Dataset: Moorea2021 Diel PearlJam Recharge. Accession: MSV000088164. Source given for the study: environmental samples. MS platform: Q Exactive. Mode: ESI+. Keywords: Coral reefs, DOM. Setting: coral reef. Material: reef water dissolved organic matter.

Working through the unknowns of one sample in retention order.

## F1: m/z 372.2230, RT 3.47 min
strong (>30%): 87.044 [C4H7O2+] 89.060 [C4H9O2+] 175.097 [C8H15O4+] 337.129
medium (5-30%): 319.118 103.039 [C4H7O3+] 337.092 133.086 [C6H13O3+] 355.140 291.123 273.113 291.086 309.098 319.081
What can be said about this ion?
C15H34NO9+; most likely C15H30O9 as [M+NH4]+. No structure assigned. Likely class: Carboxylic acids and derivatives. A better scan would help confirm this.

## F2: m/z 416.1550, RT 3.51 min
strong (>30%): 381.117 363.107 [C18H19O8+ loss of 2 H2O + NH3] 335.113 [C17H19O7+ loss of CH7NO3] 399.128 [C18H23O10+ loss of NH3] 317.102 [C17H17O6+ loss of CH9NO4] 353.124 [C17H21O8+ loss of CH5NO2] 289.107 [C16H17O5+] 363.145 345.097 [C18H17O7+ loss of H9NO3]
medium (5-30%): 317.139 381.156 345.132 243.103 99.044 [C5H7O2+]
What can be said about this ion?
C18H26NO10+; most likely C18H22O10 as [M+NH4]+. No structure assigned.

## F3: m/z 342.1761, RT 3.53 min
strong (>30%): 99.044 [C5H7O2+] 87.044 [C4H7O2+] 279.144 [C12H23O7+ loss of CH5NO2] 117.055 [C5H9O3+]
medium (5-30%): 103.075 [C5H11O2+] 161.081 [C7H13O4+] 205.107 [C9H17O5+] 261.134 [C12H21O6+ loss of CH7NO3] 103.039 [C4H7O3+] 249.133 [C11H21O6+ loss of C2H7NO3] 89.060 [C4H9O2+] 131.070 [C6H11O3+] 219.122 [C10H19O5+] 325.139
Which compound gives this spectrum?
C13H28NO9+; most likely C13H24O9 as [M+NH4]+. No structure assigned.

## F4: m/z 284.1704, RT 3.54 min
strong (>30%): 117.055 [C5H9O3+]
medium (5-30%): 267.145 [C11H23O7+ loss of NH3] 89.060 [C4H9O2+] 133.086 [C6H13O3+] 249.089 173.071 161.081
weak (<5%): 266.103 87.044 [C4H7O2+] 103.039 145.076 266.147 252.124 238.108
What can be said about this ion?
[M+NH4]+ of C11H22O7; best candidate, uncertain: COC(=O)COCCOCCOCCOCCO.
Possible structures for C11H22O7 [M+NH4]+ (probability): COC(=O)COCCOCCOCCOCCO (67%); none of these (33%)

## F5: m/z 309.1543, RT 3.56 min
strong (>30%): 111.044 [C6H7O2+] 173.081 [C8H13O4+] 217.107 [C10H17O5+ loss of C3H8O3] 291.144 [C13H23O7+ loss of H2O] 155.070 [C8H11O3+] 129.055 [C6H9O3+] 203.091 [C9H15O5+] 101.060 [C5H9O2+]
medium (5-30%): 83.049 [C5H7O+] 147.065 [C6H11O4+] 185.081 123.080 [C8H11O+] 263.139 199.096 [C10H15O4+]
Annotation?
Tentatively O=C(CCCCC(=O)OCC(O)CO)OCCOCCO or a related isomer (C13H24O8, [M+H]+).
Possible structures for C13H24O8 [M+H]+ (probability): O=C(CCCCC(=O)OCC(O)CO)OCCOCCO (27%); none of these (73%)

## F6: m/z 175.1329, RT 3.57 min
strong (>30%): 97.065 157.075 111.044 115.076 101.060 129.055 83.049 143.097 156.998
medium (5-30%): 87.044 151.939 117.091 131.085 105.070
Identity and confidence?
C9H19O3+; most likely C9H18O3 as [M+H]+. No structure assigned.

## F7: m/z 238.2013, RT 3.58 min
strong (>30%): 193.144 [C9H21O4+ loss of C2H7N] 117.091 [C6H13O2+] 107.070 [C4H11O3+] 89.060 [C4H9O2+] 176.089
medium (5-30%): 220.115 112.048 87.044 [C4H7O2+] 174.084 158.078 85.065 [C5H9O+] 156.074 206.081 175.086
Which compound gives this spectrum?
C11H28NO4+; most likely C11H24O4 as [M+NH4]+. No structure assigned.

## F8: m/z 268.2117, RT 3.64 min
strong (>30%): 87.044 [C4H7O2+] 89.060 [C4H9O2+] 131.070 [C6H11O3+]
medium (5-30%): 223.154 [C10H23O5+ loss of C2H7N] 133.086 [C6H13O3+] 99.044 [C5H7O2+] 117.055 [C5H9O3+] 173.081 103.076 [C5H11O2+] 219.123 191.091 117.091 [C6H13O2+] 175.097 161.081
Identity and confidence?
C12H30NO5+; most likely C12H26O5 as [M+NH4]+. No structure assigned.

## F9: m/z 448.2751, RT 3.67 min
strong (>30%): 87.044 [C4H7O2+]
medium (5-30%): 89.060 [C4H9O2+] 131.070 [C6H11O3+] 113.060 [C6H9O2+] 133.086 [C6H13O3+] 219.123 [C10H19O5+] 395.227 [C18H35O9+ loss of 2 H2O + NH3] 175.096 [C8H15O4+]
weak (<5%): 95.049 [C6H7O+] 117.091 157.086 177.113 201.112 97.065
What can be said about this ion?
Best ion formula, uncertain: C18H42NO11+.

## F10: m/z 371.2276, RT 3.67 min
strong (>30%): 89.060 [C4H9O2+] 133.086 [C6H13O3+]
medium (5-30%): 177.112 [C8H17O4+]
weak (<5%): 87.044 [C4H7O2+] 336.113 354.118 371.229 [precursor] 353.133 307.121 308.115 219.103
Annotation?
[M+H]+ of C16H34O9; best candidate, uncertain: Octaethylene glycol, OCCOCCOCCOCCOCCOCCOCCOCCO.
Possible structures for C16H34O9 [M+H]+ (probability): Octaethylene glycol, OCCOCCOCCOCCOCCOCCOCCOCCO (65%); none of these (35%)

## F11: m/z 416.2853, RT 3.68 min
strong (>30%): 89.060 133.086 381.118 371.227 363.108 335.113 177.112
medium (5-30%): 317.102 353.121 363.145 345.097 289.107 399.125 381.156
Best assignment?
C18H42NO9+; most likely C18H38O9 as [M+NH4]+. No structure assigned. Some main peaks are unassigned, so the spectrum may be mixed.

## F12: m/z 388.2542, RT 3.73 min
strong (>30%): 89.060 [C4H9O2+] 133.086 [C6H13O3+]
medium (5-30%): 371.228 [C16H35O9+ loss of NH3] 177.112 [C8H17O4+] 353.124 87.044 [C4H7O2+]
weak (<5%): 335.113 283.176 307.118 289.107 221.138 327.201 99.044 317.103
What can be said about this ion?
[M+NH4]+ of C16H34O9, probably Octaethylene glycol, OCCOCCOCCOCCOCCOCCOCCOCCO.
Possible structures for C16H34O9 [M+NH4]+ (probability): Octaethylene glycol, OCCOCCOCCOCCOCCOCCOCCOCCO (90%); none of these (10%)

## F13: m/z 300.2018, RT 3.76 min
strong (>30%): 87.044 [C4H7O2+]
medium (5-30%): 219.123 [C10H19O5+ loss of C2H11NO2] 131.070 [C6H11O3+] 237.133 [C10H21O6+ loss of C2H9NO]
Best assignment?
Tentatively Hexaethylene glycol, OCCOCCOCCOCCOCCOCCO or a related isomer (C12H26O7, [M+NH4]+).
Possible structures for C12H26O7 [M+NH4]+ (probability): Hexaethylene glycol, OCCOCCOCCOCCOCCOCCO (30%); none of these (70%)

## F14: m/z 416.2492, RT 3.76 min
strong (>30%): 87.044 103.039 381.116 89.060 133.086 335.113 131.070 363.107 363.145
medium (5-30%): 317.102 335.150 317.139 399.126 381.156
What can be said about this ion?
C17H38NO10+; most likely C17H34O10 as [M+NH4]+. No structure assigned. Some main peaks are unassigned, so the spectrum may be mixed.

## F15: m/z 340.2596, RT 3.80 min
strong (>30%): 322.249 [C18H32N3O2+ loss of H2O] 340.259 [precursor] 209.165 [C12H21N2O+]
medium (5-30%): 227.176 [C12H23N2O2+] 114.091 [C6H12NO+] 96.082 113.107 [C6H13N2+] 226.192 [C12H24N3O+]
weak (<5%): 322.129 323.116 305.101
What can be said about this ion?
[M+H]+ of C18H33N3O3, probably O=C1CCCCCNC(=O)CCCCCNC(=O)CCCCCN1.
Possible structures for C18H33N3O3 [M+H]+ (probability): O=C1CCCCCNC(=O)CCCCCNC(=O)CCCCCN1 (72%); none of these (28%)

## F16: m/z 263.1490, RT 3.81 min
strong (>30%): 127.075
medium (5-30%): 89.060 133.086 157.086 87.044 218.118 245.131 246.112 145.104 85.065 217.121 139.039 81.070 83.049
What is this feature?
By mass alone: 157.086 C8H13O3+, 133.086 C6H13O3+, 127.075 C7H11O2+, 89.060 C4H9O2+, 87.044 C4H7O2+, 85.065 C5H9O+, 83.049 C5H7O+, 81.070 C6H9+. Commonly read as 133.086 (polyethylene glycol unit), 89.060 (polyethylene glycol unit), though other structures fit. Candidate ion formulas, none certain: C12H23O6+ (score 0.30, explains 64%).

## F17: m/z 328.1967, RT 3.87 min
strong (>30%): 117.055 [C5H9O3+]
medium (5-30%): 89.060 [C4H9O2+] 311.171 [C13H27O8+ loss of NH3] 133.086 [C6H13O3+] 161.081 [C7H13O4+] 177.112 [C8H17O4+] 87.044 [C4H7O2+]
weak (<5%): 103.039 131.070 175.097
Best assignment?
[M+NH4]+ of C13H26O8, probably COC(=O)COCCOCCOCCOCCOCCO. Likely class: Carboxylic acids and derivatives.
Possible structures for C13H26O8 [M+NH4]+ (probability): COC(=O)COCCOCCOCCOCCOCCO (73%); none of these (27%)

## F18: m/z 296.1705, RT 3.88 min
strong (>30%): 173.081 261.133 [C12H21O6+ loss of H2O + NH3] 155.070 [C8H11O3+] 217.107 [C10H17O5+ loss of C2H9NO2]
medium (5-30%): 111.044 [C6H7O2+] 115.075 [C6H11O2+] 129.055 [C6H9O3+]
weak (<5%): 101.060 [C5H9O2+] 83.049 [C5H7O+] 89.060 [C4H9O2+] 199.096 236.165 127.075 103.039
What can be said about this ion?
Ion formula C12H26NO7+; adduct and structure open.

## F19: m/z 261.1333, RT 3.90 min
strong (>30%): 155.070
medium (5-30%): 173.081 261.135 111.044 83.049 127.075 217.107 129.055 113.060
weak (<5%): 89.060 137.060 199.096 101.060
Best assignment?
Reads as magnesium adduct ion (MgC12H19N3O2+).

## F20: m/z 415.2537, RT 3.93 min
strong (>30%): 89.060 [C4H9O2+] 133.086 [C6H13O3+]
medium (5-30%): 380.143 177.113 [C8H17O4+] 398.150 87.044 [C4H7O2+] 352.144 362.130 334.135 380.100
weak (<5%): 316.126 273.112 334.098 274.117
What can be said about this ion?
[M+H]+ of C18H38O10, probably Nonaethylene glycol, OCCOCCOCCOCCOCCOCCOCCOCCOCCO. A better scan would help confirm this.
Possible structures for C18H38O10 [M+H]+ (probability): Nonaethylene glycol, OCCOCCOCCOCCOCCOCCOCCOCCOCCO (77%); OCCOCCOCCOCCOCCOCC(O)CCC(CO)(CO)CO (3%); none of these (20%)

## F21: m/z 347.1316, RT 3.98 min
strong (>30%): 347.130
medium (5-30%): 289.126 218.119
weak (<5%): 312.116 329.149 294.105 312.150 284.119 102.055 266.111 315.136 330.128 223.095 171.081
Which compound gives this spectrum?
Ion formula C13H24NaO9+; adduct and structure open. This ion alone may not settle the call.

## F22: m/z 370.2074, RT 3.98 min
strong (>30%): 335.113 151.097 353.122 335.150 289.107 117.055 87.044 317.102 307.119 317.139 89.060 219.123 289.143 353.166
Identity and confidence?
Best ion formula, uncertain: C15H32NO9+. The call may need more than this one scan. Some main peaks are unassigned, so the spectrum may be mixed.

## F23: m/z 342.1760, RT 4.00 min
strong (>30%): 117.055 [C5H9O3+]
medium (5-30%): 103.039 [C4H7O3+] 127.075 [C7H11O2+] 103.075 [C5H11O2+] 161.081 [C7H13O4+]
weak (<5%): 133.086 [C6H13O3+] 89.060 [C4H9O2+] 263.150 [C12H23O6+ loss of CH5NO3] 307.178 307.118 87.044 267.144 325.158 157.086
What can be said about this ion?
[M+NH4]+ of C13H24O9; best candidate, uncertain: COC(=O)COCCOCCOCCOCCOCC(=O)O. Likely class: Carboxylic acids and derivatives.
Possible structures for C13H24O9 [M+NH4]+ (probability): COC(=O)COCCOCCOCCOCCOCC(=O)O (57%); none of these (43%)

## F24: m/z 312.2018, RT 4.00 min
strong (>30%): 99.044 [C5H7O2+] 87.044 [C4H7O2+] 89.060 [C4H9O2+]
medium (5-30%): 117.055 [C5H9O3+] 133.086 [C6H13O3+] 115.076 [C6H11O2+] 175.097 294.097 131.071 [C6H11O3+] 280.081 294.134 267.142 262.072 248.055
Best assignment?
Best ion formula, uncertain: C13H30NO7+.

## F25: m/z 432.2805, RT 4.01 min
strong (>30%): 89.060 [C4H9O2+] 133.086 [C6H13O3+]
medium (5-30%): 415.254 [C18H39O10+ loss of NH3] 177.112 [C8H17O4+] 99.044 [C5H7O2+] 87.044 [C4H7O2+]
weak (<5%): 351.106 379.143 397.104 333.135 397.156 379.095 351.143 369.116
What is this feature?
[M+NH4]+ of C18H38O10, probably Nonaethylene glycol, OCCOCCOCCOCCOCCOCCOCCOCCOCCO.
Possible structures for C18H38O10 [M+NH4]+ (probability): Nonaethylene glycol, OCCOCCOCCOCCOCCOCCOCCOCCOCCO (85%); none of these (15%)

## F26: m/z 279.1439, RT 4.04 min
strong (>30%): 173.081 [C8H13O4+] 155.070 261.134 [C12H21O6+ loss of H2O]
medium (5-30%): 111.044 [C6H7O2+] 151.097 [C6H15O4+] 89.060 [C4H9O2+] 101.060 [C5H9O2+] 129.055 [C6H9O3+] 83.049 [C5H7O+]
weak (<5%): 217.107 [C10H17O5+ loss of C2H6O2] 133.086 127.075
Best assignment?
Tentatively O=C(CCCCC(=O)OCCOCCO)OCCO or a related isomer (C12H22O7, [M+H]+). Likely class: Fatty Acyls.
Possible structures for C12H22O7 [M+H]+ (probability): O=C(CCCCC(=O)OCCOCCO)OCCO (27%); 6-[2-[2-(2-hydroxyethoxy)ethoxy]ethoxy]-6-oxohexanoic acid, O=C(O)CCCCC(=O)OCCOCCOCCO (3%); none of these (70%)

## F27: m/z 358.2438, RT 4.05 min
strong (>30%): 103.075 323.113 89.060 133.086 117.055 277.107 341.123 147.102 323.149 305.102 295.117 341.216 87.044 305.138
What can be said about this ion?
Ion formula C15H36NO8+; adduct and structure open. Some main peaks are unassigned, so the spectrum may be mixed.

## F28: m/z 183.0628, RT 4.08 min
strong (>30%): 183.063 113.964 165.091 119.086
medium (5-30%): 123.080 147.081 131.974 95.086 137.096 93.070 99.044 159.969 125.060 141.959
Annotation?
Best ion formula, uncertain: C7H12NaO4+. A better scan would help confirm this. Some main peaks are unassigned, so the spectrum may be mixed.

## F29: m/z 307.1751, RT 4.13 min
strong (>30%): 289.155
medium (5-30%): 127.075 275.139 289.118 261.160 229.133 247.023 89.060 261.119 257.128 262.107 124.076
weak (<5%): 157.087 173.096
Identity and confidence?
By mass alone: 127.075 C7H11O2+, 124.076 C7H10NO+, 89.060 C4H9O2+.
